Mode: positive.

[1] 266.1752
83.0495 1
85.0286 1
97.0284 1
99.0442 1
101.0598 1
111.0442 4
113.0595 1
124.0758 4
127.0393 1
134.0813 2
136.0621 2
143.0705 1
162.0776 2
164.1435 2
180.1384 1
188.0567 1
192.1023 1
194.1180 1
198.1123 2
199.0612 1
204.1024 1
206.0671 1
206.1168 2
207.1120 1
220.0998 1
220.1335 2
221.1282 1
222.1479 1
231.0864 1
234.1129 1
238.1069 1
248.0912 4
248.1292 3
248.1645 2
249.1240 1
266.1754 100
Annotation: Ion C15H24NO3+, likely [M+H]+ of C15H23NO3; structure open. Confidence 0.90. Eluted at 124 s.
Peak formulas, by exact mass: 83.0495 = C5H7O+; 85.0286 = C4H5O2+; 97.0284 = C5H5O2+; 99.0442 = C5H7O2+; 101.0598 = C5H9O2+; 111.0442 = C6H7O2+; 113.0595 = C6H9O2+; 124.0758 = C7H10NO+; 127.0393 = C6H7O3+; 134.0813 = C5H12NO3+; 143.0705 = C7H11O3+; 164.1435 = C11H18N+; 180.1384 = C11H18NO+ loss of C4H6O2; 192.1023 = C11H14NO2+ loss of C4H10O; 194.1180 = C11H16NO2+ loss of C4H8O; 198.1123 = C10H16NO3+ loss of C5H8; 204.1024 = C12H14NO2+ loss of C3H10O; 206.1168 = C12H16NO2+ loss of C3H8O; 220.1335 = C13H18NO2+ loss of C2H6O; 248.1645 = C15H22NO2+ loss of H2O; 266.1754 = C15H24NO3+ precursor

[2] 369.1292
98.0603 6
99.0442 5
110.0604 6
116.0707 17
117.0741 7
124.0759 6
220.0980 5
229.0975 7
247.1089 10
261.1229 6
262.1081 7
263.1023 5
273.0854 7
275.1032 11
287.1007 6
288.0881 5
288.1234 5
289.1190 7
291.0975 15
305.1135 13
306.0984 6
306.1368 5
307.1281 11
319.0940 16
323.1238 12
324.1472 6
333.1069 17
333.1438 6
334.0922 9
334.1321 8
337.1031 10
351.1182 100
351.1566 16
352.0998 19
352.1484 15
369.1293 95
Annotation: Ion C16H21N2O8+, likely [M+H]+ of C16H20N2O8; structure open. Confidence 0.81. Eluted at 126 s.
Peak formulas, by exact mass: 98.0603 = C5H8NO+; 99.0442 = C5H7O2+; 110.0604 = C6H8NO+; 116.0707 = C5H10NO2+; 124.0759 = C7H10NO+; 229.0975 = C13H13N2O2+; 261.1229 = C14H17N2O3+; 262.1081 = C14H16NO4+; 263.1023 = C13H15N2O4+; 275.1032 = C14H15N2O4+ loss of C2H6O4; 289.1190 = C15H17N2O4+ loss of CH4O4; 291.0975 = C14H15N2O5+ loss of C2H6O3; 305.1135 = C15H17N2O5+ loss of CH2O2 + H2O; 307.1281 = C15H19N2O5+ loss of CH2O3; 323.1238 = C15H19N2O6+ loss of CH2O2; 334.0922 = C16H16NO7+ loss of H2O + NH3; 337.1031 = C15H17N2O7+ loss of CH4O; 351.1182 = C16H19N2O7+ loss of H2O; 369.1293 = C16H21N2O8+ precursor

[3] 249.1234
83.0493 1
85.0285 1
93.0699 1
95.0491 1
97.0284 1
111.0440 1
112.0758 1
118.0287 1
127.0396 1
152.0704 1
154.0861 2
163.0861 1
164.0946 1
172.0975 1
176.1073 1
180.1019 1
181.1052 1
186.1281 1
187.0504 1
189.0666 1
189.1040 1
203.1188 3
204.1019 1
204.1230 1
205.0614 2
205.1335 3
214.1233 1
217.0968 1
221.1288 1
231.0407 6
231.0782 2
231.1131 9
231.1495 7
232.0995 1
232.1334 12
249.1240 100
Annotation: Composition C13H17N2O3+; not identified further. Eluted at 128 s.

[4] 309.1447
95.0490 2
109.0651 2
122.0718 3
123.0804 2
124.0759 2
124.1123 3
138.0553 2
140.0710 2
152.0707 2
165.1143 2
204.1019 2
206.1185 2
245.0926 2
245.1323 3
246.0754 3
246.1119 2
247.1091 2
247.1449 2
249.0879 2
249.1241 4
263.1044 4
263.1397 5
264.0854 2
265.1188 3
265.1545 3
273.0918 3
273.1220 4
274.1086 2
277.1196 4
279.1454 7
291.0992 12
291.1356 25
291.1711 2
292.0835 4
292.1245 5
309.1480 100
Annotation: Losses from the precursor: CH4O to 277.1196, CO2 to 265.1545, CH2O2 to 263.1397, C2H4O2 to 249.1241. Low-mass fragments fit 152.0707 C8H10NO2+, 140.0710 C7H10NO2+, 138.0553 C7H8NO2+, 124.1123 C8H14N+, 124.0759 C7H10NO+, 123.0804 C8H11O+, 122.0718 C6H8N3+, 109.0651 C7H9O+, 95.0490 C6H7O+. No formula scored well. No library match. Eluted at 129 s.

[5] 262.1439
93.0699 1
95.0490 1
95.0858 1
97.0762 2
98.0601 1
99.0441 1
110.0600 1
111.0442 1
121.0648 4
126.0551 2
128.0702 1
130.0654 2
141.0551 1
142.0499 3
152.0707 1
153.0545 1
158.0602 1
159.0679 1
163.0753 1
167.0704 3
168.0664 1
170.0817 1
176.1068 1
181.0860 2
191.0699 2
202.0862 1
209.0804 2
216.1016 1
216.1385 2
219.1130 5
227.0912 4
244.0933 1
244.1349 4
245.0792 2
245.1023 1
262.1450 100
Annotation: Tentative composition C15H20NO3+. Confidence 0.75. Eluted at 130 s.
Peak formulas, by exact mass: 93.0699 = C7H9+; 95.0490 = C6H7O+; 95.0858 = C7H11+; 98.0601 = C5H8NO+; 99.0441 = C5H7O2+; 110.0600 = C6H8NO+; 111.0442 = C6H7O2+; 121.0648 = C8H9O+; 126.0551 = C6H8NO2+; 128.0702 = C6H10NO2+; 130.0654 = C9H8N+; 141.0551 = C7H9O3+; 142.0499 = C6H8NO3+; 152.0707 = C8H10NO2+; 153.0545 = C8H9O3+; 158.0602 = C10H8NO+; 159.0679 = C10H9NO+•; 163.0753 = C10H11O2+ loss of C5H9NO; 167.0704 = C9H11O3+ loss of C6H9N; 168.0664 = C8H10NO3+ loss of C7H10; 170.0817 = C8H12NO3+ loss of C7H8; 176.1068 = C11H14NO+ loss of C4H6O2; 181.0860 = C10H13O3+ loss of C5H7N; 191.0699 = C11H11O3+ loss of C4H9N; 202.0862 = C12H12NO2+ loss of C3H8O; 216.1016 = C13H14NO2+ loss of C2H6O; 216.1385 = C14H18NO+ loss of CH2O2; 262.1450 = C15H20NO3+ precursor

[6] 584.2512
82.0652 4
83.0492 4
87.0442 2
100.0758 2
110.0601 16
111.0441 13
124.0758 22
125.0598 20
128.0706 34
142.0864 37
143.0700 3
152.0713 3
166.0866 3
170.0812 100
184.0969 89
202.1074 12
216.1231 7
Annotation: Low-mass fragments fit 170.0812 C8H12NO3+, 142.0864 C7H12NO2+, 128.0706 C6H10NO2+, 125.0598 C7H9O2+, 124.0758 C7H10NO+, 111.0441 C6H7O2+, 110.0601 C6H8NO+. No formula scored well. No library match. Eluted at 135 s.

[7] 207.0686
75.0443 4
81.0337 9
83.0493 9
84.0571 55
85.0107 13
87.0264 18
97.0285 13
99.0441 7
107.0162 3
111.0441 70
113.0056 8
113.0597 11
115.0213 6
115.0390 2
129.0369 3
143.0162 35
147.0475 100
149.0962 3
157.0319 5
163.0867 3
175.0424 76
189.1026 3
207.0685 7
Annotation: Ion C8H15O4S+, likely [M+H]+ of C8H14O4S; structure open. Confidence 0.89. Eluted at 136 s.
Peak formulas, by exact mass: 81.0337 = C5H5O+; 83.0493 = C5H7O+; 85.0107 = C4H5S+; 87.0264 = C4H7S+; 97.0285 = C5H5O2+; 99.0441 = C5H7O2+; 111.0441 = C6H7O2+ loss of C2H8O2S; 113.0056 = C5H5OS+ loss of C3H10O3; 113.0597 = C6H9O2+ loss of C2H6O2S; 115.0213 = C5H7OS+ loss of C3H8O3; 143.0162 = C6H7O2S+ loss of C2H8O2; 147.0475 = C6H11O2S+ loss of C2H4O2; 157.0319 = C7H9O2S+ loss of CH6O2; 175.0424 = C7H11O3S+ loss of CH4O; 207.0685 = C8H15O4S+ precursor

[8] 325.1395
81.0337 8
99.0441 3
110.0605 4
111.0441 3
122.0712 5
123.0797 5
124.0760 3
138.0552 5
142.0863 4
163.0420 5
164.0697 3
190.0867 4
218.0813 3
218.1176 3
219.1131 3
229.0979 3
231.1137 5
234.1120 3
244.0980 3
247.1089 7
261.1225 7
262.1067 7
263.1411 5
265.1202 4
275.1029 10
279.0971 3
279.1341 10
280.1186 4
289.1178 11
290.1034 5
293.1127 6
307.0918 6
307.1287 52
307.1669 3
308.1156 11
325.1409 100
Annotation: Ion C15H21N2O6+, likely [M+H]+ of C15H20N2O6; structure open. Confidence 0.75. Eluted at 137 s.
Peak formulas, by exact mass: 81.0337 = C5H5O+; 99.0441 = C5H7O2+; 110.0605 = C6H8NO+; 111.0441 = C6H7O2+; 123.0797 = C8H11O+; 124.0760 = C7H10NO+; 138.0552 = C7H8NO2+; 142.0863 = C7H12NO2+; 164.0697 = C9H10NO2+; 190.0867 = C11H12NO2+; 218.0813 = C12H12NO3+; 218.1176 = C13H16NO2+; 219.1131 = C12H15N2O2+; 229.0979 = C13H13N2O2+ loss of C2H8O4; 231.1137 = C13H15N2O2+ loss of C2H6O4; 234.1120 = C13H16NO3+ loss of C2H5NO3; 247.1089 = C13H15N2O3+ loss of C2H6O3; 261.1225 = C14H17N2O3+ loss of CH2O2 + H2O; 262.1067 = C14H16NO4+ loss of CH5NO2; 275.1029 = C14H15N2O4+ loss of CH6O2; 279.0971 = C13H15N2O5+ loss of C2H6O; 279.1341 = C14H19N2O4+ loss of CH2O2; 280.1186 = C14H18NO5+ loss of CH3NO; 289.1178 = C15H17N2O4+ loss of 2 H2O; 290.1034 = C15H16NO5+ loss of H2O + NH3; 293.1127 = C14H17N2O5+ loss of CH4O; 307.1287 = C15H19N2O5+ loss of H2O; 325.1409 = C15H21N2O6+ precursor

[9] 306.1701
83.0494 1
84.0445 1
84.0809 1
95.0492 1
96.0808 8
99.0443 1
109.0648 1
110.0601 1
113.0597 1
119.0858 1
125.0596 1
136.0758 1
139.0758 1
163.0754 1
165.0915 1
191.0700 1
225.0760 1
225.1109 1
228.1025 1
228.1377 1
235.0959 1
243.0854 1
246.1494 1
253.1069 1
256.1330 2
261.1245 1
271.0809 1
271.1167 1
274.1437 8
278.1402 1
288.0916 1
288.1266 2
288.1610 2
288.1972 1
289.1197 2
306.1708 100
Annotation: [M+H]+ of C17H23NO4; a weak lead is COC1CC=C2CCN3CCCC4(O)COC(=O)C=C4C23C1 or something close to it. Confidence 0.50. Eluted at 141 s.
Peak formulas, by exact mass: 83.0494 = C5H7O+; 84.0445 = C4H6NO+; 84.0809 = C5H10N+; 95.0492 = C6H7O+; 96.0808 = C6H10N+; 99.0443 = C5H7O2+; 109.0648 = C7H9O+; 110.0601 = C6H8NO+; 113.0597 = C6H9O2+; 119.0858 = C9H11+; 125.0596 = C7H9O2+; 136.0758 = C8H10NO+; 139.0758 = C8H11O2+; 163.0754 = C10H11O2+; 165.0915 = C10H13O2+; 191.0700 = C11H11O3+; 228.1025 = C14H14NO2+ loss of C3H10O2; 228.1377 = C15H18NO+ loss of C2H6O3; 235.0959 = C13H15O4+ loss of C4H9N; 246.1494 = C15H20NO2+ loss of C2H4O2; 256.1330 = C16H18NO2+ loss of CH6O2; 274.1437 = C16H20NO3+ loss of CH4O; 306.1708 = C17H24NO4+ precursor
Candidates for C17H23NO4 [M+H]+, with the chance of each: COC1CC=C2CCN3CCCC4(O)COC(=O)C=C4C23C1: 0.19; something else: 0.81

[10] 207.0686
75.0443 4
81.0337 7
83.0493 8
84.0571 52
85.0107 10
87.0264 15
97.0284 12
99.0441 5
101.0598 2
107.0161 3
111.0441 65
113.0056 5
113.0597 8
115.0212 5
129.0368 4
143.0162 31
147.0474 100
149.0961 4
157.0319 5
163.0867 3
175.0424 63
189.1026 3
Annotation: Ion C8H15O4S+, likely [M+H]+ of C8H14O4S; structure open. Confidence 0.89. Eluted at 141 s.
Peak formulas, by exact mass: 81.0337 = C5H5O+; 83.0493 = C5H7O+; 85.0107 = C4H5S+; 87.0264 = C4H7S+; 97.0284 = C5H5O2+; 99.0441 = C5H7O2+; 111.0441 = C6H7O2+ loss of C2H8O2S; 113.0056 = C5H5OS+ loss of C3H10O3; 113.0597 = C6H9O2+ loss of C2H6O2S; 115.0212 = C5H7OS+ loss of C3H8O3; 143.0162 = C6H7O2S+ loss of C2H8O2; 147.0474 = C6H11O2S+ loss of C2H4O2; 157.0319 = C7H9O2S+ loss of CH6O2; 175.0424 = C7H11O3S+ loss of CH4O

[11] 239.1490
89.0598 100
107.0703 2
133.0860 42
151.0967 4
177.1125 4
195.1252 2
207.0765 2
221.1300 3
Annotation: Likely pentaethylene glycol, OCCOCCOCCOCCOCCO (C10H22O6, [M+H]+). Class: Organooxygen compounds. Confidence 0.85. Eluted at 144 s.
Peak formulas, by exact mass: 89.0598 = C4H9O2+ (*CCOCCO); 133.0860 = C6H13O3+ (*CCOCCOCCO)
Candidates for C10H22O6 [M+H]+, with the chance of each: pentaethylene glycol, OCCOCCOCCOCCOCCO: 0.85; something else: 0.15

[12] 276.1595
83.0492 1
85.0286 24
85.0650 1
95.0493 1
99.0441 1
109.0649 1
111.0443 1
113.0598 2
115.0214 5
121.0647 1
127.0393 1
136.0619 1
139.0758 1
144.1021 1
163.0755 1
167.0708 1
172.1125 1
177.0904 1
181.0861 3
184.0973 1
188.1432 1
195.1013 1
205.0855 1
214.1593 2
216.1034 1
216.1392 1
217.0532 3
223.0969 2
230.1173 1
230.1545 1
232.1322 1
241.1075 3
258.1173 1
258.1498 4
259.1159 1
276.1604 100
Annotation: Ion C16H22NO3+, likely [M+H]+ of C16H21NO3; structure open. Confidence 0.73. Eluted at 145 s.
Peak formulas, by exact mass: 85.0286 = C4H5O2+; 113.0598 = C6H9O2+; 127.0393 = C6H7O3+; 181.0861 = C10H13O3+ loss of C6H9N; 195.1013 = C11H15O3+ loss of C5H7N; 214.1593 = C15H20N+ loss of CH2O3; 216.1392 = C14H18NO+ loss of C2H4O2; 230.1173 = C14H16NO2+ loss of C2H6O; 258.1498 = C16H20NO2+ loss of H2O; 276.1604 = C16H22NO3+ precursor

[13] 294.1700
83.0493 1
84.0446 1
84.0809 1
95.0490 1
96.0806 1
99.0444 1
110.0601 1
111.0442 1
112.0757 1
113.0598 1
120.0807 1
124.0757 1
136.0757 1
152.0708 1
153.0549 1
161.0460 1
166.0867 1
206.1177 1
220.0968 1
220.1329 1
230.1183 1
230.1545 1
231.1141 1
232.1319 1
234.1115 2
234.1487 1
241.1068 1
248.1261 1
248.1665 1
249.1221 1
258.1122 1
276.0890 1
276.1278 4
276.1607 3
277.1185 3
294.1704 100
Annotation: Tentative composition C16H24NO4+. Confidence 0.81. Eluted at 147 s.
Peak formulas, by exact mass: 83.0493 = C5H7O+; 84.0446 = C4H6NO+; 84.0809 = C5H10N+; 95.0490 = C6H7O+; 96.0806 = C6H10N+; 99.0444 = C5H7O2+; 110.0601 = C6H8NO+; 111.0442 = C6H7O2+; 112.0757 = C6H10NO+; 113.0598 = C6H9O2+; 120.0807 = C8H10N+; 124.0757 = C7H10NO+; 136.0757 = C8H10NO+; 152.0708 = C8H10NO2+; 153.0549 = C8H9O3+; 166.0867 = C9H12NO2+; 206.1177 = C12H16NO2+ loss of C4H8O2; 220.0968 = C12H14NO3+ loss of C4H10O; 220.1329 = C13H18NO2+ loss of C3H6O2; 230.1183 = C14H16NO2+ loss of C2H8O2; 230.1545 = C15H20NO+ loss of CH2O2 + H2O; 234.1487 = C14H20NO2+ loss of C2H4O2; 294.1704 = C16H24NO4+ precursor

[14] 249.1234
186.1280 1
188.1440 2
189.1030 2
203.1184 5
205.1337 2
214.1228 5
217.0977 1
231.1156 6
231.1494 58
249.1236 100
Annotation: Composition C13H17N2O3+; not identified further. Eluted at 150 s.

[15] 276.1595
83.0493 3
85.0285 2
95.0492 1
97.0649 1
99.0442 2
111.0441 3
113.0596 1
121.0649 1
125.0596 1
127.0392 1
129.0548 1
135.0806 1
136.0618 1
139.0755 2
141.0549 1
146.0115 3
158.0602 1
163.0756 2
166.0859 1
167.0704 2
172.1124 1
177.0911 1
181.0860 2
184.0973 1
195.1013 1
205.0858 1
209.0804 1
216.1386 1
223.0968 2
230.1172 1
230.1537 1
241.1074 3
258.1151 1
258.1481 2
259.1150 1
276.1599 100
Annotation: Tentative composition C16H22NO3+. Confidence 0.84. Eluted at 151 s.
Peak formulas, by exact mass: 83.0493 = C5H7O+; 85.0285 = C4H5O2+; 95.0492 = C6H7O+; 97.0649 = C6H9O+; 99.0442 = C5H7O2+; 111.0441 = C6H7O2+; 113.0596 = C6H9O2+; 121.0649 = C8H9O+; 125.0596 = C7H9O2+; 127.0392 = C6H7O3+; 129.0548 = C6H9O3+; 135.0806 = C9H11O+; 139.0755 = C8H11O2+; 141.0549 = C7H9O3+; 158.0602 = C10H8NO+; 163.0756 = C10H11O2+; 166.0859 = C9H12NO2+; 167.0704 = C9H11O3+; 172.1124 = C12H14N+; 177.0911 = C11H13O2+ loss of C5H9NO; 181.0860 = C10H13O3+ loss of C6H9N; 184.0973 = C9H14NO3+ loss of C7H8; 195.1013 = C11H15O3+ loss of C5H7N; 205.0858 = C12H13O3+ loss of C4H9N; 216.1386 = C14H18NO+ loss of C2H4O2; 230.1172 = C14H16NO2+ loss of C2H6O; 230.1537 = C15H20NO+ loss of CH2O2; 258.1481 = C16H20NO2+ loss of H2O; 276.1599 = C16H22NO3+ precursor

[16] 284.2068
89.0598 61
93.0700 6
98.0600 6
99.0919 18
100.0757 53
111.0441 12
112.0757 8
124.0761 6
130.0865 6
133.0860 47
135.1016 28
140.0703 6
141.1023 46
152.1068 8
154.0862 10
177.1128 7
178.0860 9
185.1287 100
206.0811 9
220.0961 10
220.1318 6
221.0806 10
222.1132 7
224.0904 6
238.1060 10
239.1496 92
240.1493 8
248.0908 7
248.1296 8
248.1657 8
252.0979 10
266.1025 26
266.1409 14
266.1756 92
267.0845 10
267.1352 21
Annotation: Composition C12H30NO6+; not identified further. This scan alone may not settle the call. Eluted at 154 s.

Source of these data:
MS platform: Q Exactive
Study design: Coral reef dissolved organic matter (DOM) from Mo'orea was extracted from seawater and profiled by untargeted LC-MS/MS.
Run type: standard
Method: Q Exactive LC-MS/MS, PPL extract
Project: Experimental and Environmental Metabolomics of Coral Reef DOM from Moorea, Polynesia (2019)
